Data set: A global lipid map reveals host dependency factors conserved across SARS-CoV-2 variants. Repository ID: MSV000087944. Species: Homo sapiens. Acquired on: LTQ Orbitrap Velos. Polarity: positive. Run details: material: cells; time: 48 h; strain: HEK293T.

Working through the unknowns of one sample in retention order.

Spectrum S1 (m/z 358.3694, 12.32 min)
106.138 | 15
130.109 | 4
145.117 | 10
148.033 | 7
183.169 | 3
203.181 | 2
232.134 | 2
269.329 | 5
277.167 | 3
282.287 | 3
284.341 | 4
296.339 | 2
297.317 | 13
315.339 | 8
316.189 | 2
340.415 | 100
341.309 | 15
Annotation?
The ion is C22H48NO2+. Some main peaks are unassigned, so the spectrum may be mixed.

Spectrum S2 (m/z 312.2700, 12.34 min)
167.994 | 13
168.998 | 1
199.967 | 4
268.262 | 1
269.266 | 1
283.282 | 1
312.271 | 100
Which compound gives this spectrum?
Tentative composition C22H34N+. May be an in-source fragment.

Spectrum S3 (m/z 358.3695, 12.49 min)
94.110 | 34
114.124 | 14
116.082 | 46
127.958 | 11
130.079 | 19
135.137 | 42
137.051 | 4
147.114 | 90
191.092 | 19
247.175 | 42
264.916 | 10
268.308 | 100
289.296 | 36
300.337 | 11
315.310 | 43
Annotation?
Tentative composition C22H48NO2+.

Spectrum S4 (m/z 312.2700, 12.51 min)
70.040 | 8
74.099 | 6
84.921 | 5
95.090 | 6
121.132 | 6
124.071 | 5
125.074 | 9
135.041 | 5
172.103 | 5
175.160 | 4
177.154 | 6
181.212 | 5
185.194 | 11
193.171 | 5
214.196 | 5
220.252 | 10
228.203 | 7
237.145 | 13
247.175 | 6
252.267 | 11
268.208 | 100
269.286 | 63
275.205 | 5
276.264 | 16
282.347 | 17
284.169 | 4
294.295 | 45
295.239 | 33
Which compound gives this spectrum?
Tentative composition C22H34N+. Some main peaks are unassigned, so the spectrum may be mixed.

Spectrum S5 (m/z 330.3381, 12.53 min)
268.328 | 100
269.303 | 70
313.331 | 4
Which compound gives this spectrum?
Tentative composition C20H44NO2+. Some main peaks are unassigned, so the spectrum may be mixed.

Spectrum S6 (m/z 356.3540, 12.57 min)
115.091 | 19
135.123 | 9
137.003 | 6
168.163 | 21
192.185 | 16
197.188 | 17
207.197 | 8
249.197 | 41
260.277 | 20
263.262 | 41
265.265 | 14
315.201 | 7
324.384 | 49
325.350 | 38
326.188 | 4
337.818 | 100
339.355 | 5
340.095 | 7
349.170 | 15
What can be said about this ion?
Tentative composition C22H46NO2+. Some main peaks are unassigned, so the spectrum may be mixed.

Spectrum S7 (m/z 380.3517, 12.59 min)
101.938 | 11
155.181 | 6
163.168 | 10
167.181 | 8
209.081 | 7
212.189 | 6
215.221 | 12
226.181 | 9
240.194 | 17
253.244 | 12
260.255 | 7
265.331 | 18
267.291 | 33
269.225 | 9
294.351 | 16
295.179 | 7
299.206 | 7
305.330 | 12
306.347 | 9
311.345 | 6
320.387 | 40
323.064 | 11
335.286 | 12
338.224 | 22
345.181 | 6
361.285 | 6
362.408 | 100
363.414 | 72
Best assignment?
Tentative composition C22H47NNaO2+. This ion alone may not settle the call. Some main peaks are unassigned, so the spectrum may be mixed.

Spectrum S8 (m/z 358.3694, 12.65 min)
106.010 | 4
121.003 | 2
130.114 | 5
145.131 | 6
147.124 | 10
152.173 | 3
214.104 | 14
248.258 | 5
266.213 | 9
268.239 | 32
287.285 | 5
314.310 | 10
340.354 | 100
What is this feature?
Tentative composition C22H48NO2+.
